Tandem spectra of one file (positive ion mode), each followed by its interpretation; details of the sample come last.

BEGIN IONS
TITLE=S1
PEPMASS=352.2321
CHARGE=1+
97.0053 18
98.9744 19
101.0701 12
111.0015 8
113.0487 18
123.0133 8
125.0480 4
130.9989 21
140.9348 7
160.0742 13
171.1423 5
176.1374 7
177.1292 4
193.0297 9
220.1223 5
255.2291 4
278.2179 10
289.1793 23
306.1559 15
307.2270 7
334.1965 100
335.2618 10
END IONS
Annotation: Composition C16H34NO7+; not identified further. A better scan would help confirm this. Observed at 178 s.

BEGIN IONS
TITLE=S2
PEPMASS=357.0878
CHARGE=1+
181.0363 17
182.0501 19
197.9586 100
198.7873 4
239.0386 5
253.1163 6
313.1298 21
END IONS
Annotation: Composition C16H18N2NaO4S+; not identified further. A better scan would help confirm this. Much of the strong signal is not assigned to this ion. Observed at 222 s.

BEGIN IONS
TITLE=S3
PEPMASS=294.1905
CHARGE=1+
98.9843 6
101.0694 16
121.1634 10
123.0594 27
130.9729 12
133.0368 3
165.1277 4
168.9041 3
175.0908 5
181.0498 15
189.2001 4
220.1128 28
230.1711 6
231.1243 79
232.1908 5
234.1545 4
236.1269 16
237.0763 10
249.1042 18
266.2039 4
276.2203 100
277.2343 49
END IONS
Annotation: Tentative composition C13H28NO6+. This ion alone may not settle the call. Much of the strong signal is not assigned to this ion. Observed at 250 s.

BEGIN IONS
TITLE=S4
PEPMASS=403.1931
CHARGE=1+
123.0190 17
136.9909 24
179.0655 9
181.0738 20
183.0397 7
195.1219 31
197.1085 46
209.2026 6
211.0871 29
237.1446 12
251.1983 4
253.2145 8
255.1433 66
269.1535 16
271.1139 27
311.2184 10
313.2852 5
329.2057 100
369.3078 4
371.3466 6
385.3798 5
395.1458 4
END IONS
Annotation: Tentative composition C17H32NaO9+. A better scan would help confirm this. Much of the strong signal is not assigned to this ion. Observed at 266 s.

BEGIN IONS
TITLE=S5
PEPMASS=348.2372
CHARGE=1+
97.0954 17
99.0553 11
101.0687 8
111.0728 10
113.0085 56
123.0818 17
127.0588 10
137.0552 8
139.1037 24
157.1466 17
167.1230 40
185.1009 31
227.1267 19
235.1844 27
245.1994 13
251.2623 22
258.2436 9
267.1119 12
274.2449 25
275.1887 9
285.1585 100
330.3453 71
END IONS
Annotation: Tentative composition C17H34NO6+. A better scan would help confirm this. Much of the strong signal is not assigned to this ion. Observed at 269 s.

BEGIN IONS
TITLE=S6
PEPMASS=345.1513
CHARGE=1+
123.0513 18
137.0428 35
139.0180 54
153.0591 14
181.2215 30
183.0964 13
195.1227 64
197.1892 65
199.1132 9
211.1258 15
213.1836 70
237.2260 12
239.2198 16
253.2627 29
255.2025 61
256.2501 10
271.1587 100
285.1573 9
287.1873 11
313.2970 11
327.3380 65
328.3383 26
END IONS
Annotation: Tentative composition C14H26NaO8+. A better scan would help confirm this. Much of the strong signal is not assigned to this ion. Observed at 270 s.

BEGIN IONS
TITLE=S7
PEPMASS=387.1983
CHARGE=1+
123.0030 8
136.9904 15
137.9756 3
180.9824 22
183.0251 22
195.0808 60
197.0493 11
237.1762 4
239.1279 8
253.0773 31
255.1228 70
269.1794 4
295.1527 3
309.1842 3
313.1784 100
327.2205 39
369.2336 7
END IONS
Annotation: Tentative composition C17H32NaO8+. A better scan would help confirm this. Much of the strong signal is not assigned to this ion. Observed at 274 s.

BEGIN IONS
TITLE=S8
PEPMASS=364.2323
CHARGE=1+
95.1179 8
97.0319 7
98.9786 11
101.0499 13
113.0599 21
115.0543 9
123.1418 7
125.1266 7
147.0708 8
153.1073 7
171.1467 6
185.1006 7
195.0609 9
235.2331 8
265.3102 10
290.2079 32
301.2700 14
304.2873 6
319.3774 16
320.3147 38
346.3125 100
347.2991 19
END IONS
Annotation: Small ions: 115.0543 C9H7+, 113.0599 C6H9O2+. Formula: undetermined. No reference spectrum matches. Observed at 295 s.

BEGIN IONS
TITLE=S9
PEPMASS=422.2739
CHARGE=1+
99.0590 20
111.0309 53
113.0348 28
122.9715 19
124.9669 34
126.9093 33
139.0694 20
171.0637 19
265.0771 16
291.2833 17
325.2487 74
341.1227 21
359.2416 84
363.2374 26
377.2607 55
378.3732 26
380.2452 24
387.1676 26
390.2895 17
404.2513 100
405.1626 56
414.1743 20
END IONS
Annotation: Tentative composition C20H40NO8+. This ion alone may not settle the call. Much of the strong signal is not assigned to this ion. Observed at 309 s.

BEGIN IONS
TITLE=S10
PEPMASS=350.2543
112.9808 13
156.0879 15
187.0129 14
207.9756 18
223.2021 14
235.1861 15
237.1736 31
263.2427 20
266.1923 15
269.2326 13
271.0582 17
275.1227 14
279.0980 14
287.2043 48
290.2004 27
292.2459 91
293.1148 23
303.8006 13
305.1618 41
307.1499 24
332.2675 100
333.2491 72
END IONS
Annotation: Formula: undetermined. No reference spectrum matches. Observed at 319 s.

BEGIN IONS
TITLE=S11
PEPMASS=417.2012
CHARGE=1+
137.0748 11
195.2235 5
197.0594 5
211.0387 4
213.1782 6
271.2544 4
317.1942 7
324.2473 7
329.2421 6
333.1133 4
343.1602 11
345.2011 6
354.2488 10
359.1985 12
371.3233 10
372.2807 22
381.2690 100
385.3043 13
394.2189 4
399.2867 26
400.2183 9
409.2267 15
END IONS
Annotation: Tentative composition C22H29N2O6+. This ion alone may not settle the call. Much of the strong signal is not assigned to this ion. Observed at 346 s.

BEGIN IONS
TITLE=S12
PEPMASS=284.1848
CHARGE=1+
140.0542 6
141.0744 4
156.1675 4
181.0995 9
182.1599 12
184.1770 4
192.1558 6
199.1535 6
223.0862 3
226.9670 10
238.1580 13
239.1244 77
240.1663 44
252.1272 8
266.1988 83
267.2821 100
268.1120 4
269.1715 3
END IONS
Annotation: Tentative composition C15H26NO4+. Much of the strong signal is not assigned to this ion. Observed at 365 s.

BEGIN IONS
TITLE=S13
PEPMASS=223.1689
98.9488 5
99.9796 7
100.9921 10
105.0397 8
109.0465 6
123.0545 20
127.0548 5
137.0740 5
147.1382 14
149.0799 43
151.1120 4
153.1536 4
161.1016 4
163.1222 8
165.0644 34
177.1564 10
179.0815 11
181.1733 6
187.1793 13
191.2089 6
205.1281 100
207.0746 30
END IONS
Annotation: Composition C14H23O2+; not identified further. A better scan would help confirm this. Much of the strong signal is not assigned to this ion. Observed at 386 s.

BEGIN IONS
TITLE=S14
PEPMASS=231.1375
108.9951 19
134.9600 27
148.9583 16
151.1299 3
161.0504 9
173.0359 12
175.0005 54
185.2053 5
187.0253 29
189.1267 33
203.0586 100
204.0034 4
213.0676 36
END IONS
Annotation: Composition C15H19O2+; not identified further. A better scan would help confirm this. Much of the strong signal is not assigned to this ion. Observed at 410 s.

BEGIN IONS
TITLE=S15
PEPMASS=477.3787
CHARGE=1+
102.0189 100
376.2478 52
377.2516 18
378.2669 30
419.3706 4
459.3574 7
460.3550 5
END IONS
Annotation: Small ions: 102.0189 C3H4NO3+. Candidate ion formulas, none certain: C27H49N4O3+ 0.50. If right, neutral C27H48N4O3, [M+H]+. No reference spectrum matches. Observed at 445 s.

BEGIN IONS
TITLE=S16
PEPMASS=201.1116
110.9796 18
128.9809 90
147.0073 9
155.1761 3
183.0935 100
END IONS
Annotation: Composition C10H17O4+; not identified further. A better scan would help confirm this. Much of the strong signal is not assigned to this ion. Observed at 451 s.

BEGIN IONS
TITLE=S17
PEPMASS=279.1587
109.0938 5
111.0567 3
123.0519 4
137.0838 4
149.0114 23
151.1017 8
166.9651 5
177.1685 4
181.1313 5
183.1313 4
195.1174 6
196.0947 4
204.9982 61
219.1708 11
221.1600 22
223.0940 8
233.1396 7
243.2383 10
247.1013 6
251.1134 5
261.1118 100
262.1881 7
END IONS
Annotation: Composition C16H23O4+; not identified further. A better scan would help confirm this. Much of the strong signal is not assigned to this ion. Observed at 515 s.

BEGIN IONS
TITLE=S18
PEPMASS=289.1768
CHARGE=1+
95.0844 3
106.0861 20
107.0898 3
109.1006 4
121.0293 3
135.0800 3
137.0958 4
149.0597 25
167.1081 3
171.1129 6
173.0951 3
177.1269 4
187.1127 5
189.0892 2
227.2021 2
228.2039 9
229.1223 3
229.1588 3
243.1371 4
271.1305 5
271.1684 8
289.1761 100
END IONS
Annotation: Small ions: 171.1129 C8H15N2O2+, 137.0958 C9H13O+, 135.0800 C9H11O+, 109.1006 C8H13+, 106.0861 C4H12NO2+. Formula: undetermined. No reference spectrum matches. Observed at 522 s.

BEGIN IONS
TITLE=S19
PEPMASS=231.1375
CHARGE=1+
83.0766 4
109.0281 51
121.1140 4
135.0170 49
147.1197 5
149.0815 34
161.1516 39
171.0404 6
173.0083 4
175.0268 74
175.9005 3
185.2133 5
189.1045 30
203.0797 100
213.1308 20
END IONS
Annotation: Tentative composition C15H19O2+. Much of the strong signal is not assigned to this ion. Observed at 546 s.

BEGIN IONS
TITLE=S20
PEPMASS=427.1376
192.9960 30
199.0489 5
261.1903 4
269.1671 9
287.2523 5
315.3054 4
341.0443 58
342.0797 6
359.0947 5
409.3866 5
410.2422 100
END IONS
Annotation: Tentative composition C23H23O8+. A better scan would help confirm this. Much of the strong signal is not assigned to this ion. Observed at 565 s.

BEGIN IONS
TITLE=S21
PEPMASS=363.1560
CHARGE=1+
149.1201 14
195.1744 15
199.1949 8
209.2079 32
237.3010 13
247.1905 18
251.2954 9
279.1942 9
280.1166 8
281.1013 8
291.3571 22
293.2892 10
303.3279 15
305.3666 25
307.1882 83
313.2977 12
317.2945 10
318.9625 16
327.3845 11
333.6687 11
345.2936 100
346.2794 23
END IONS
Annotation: Tentative composition C21H24NaO4+. This ion alone may not settle the call. Observed at 568 s.

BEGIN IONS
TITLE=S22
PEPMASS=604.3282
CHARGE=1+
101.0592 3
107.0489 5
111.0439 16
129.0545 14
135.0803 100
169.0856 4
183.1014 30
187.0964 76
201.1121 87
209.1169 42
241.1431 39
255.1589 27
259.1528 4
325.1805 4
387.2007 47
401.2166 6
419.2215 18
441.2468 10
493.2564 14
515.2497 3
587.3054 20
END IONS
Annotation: Ion C36H46NO7+, likely [M+NH4]+ of C36H42O7; structure open. Observed at 570 s.
Possible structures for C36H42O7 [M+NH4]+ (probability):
  CC(C)(c1ccc(O)cc1)c1ccc(OCC(O)COc2ccc(C(C)(C)c3ccc(OCC(O)CO)cc3)cc2)cc1 43%
  not listed 57%
Peaks:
  493.2564 C30H37O6+
  419.2215 C27H31O4+
  325.1805 C21H25O3+
  259.1528 C13H23O5+
  255.1589 C14H23O4+
  241.1431 C13H21O4+
  209.1169 C12H17O3+
  201.1121 C10H17O4+
  187.0964 C9H15O4+
  183.1014 C10H15O3+
  135.0803 C9H11O+
  129.0545 C6H9O3+
  111.0439 C6H7O2+
  107.0489 C7H7O+

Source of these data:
Species: Homo sapiens
Mass spectrometer: LTQ Orbitrap Velos
Preparation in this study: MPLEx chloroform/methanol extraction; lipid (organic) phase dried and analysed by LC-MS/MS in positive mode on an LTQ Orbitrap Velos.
This injection: treatment: icMERS-CoV infection; time: 0 hours; material: Calu-3 2B4 cells; method: lipidomics, positive mode
Data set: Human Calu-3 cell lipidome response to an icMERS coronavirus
